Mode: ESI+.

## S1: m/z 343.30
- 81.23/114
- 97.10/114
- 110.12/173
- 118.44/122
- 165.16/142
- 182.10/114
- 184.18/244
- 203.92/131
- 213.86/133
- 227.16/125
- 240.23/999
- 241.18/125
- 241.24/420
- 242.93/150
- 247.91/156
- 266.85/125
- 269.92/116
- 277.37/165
Composition C19H39N2O3+; not identified further. This scan alone may not settle the call. RT = 326 s

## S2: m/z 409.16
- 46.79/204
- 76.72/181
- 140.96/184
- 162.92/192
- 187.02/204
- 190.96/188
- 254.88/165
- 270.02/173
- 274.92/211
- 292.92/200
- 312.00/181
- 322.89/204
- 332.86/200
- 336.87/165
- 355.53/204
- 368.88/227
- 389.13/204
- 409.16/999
Tentative composition C22H26NaO6+. Another ion of the same compound would help confirm this. RT = 343 s

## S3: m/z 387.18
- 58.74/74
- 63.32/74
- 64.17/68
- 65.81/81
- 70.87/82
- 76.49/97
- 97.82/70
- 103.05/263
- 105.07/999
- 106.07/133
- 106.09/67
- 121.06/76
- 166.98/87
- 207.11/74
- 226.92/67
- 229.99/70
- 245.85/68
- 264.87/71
Tentative composition C22H27O6+. This scan alone may not settle the call. Estimated probability 0.69. RT = 345 s.
Candidates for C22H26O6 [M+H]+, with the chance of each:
  Cc1ccc(C2OC3COC(c4ccc(C)cc4)OC3C(C(O)CO)O2)cc1, p=27%
  Cc1ccc(C2OC3COC(c4ccccc4C)OC3C(C(O)CO)O2)cc1, p=5%
  Cc1cccc(C2OC3COC(c4cccc(C)c4)OC3C(C(O)CO)O2)c1, p=5%
  something else, p=63%

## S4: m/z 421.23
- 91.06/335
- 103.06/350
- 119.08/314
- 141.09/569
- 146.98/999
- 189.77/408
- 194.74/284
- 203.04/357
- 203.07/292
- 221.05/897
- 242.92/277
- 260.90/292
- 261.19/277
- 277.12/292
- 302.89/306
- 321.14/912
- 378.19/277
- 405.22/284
Tentative composition C18H39NaO7P+. This scan alone may not settle the call. RT = 413 s

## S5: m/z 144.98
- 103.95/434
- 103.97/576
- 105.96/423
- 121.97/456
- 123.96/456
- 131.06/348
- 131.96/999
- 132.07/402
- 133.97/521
Tentative composition C5H2N2NaS+. The call may need more than this one scan. RT = 440 s

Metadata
Organism listed for the study: Actinomyces
Mass spectrometer: maXis
Project: ICBG Stuffs Upload
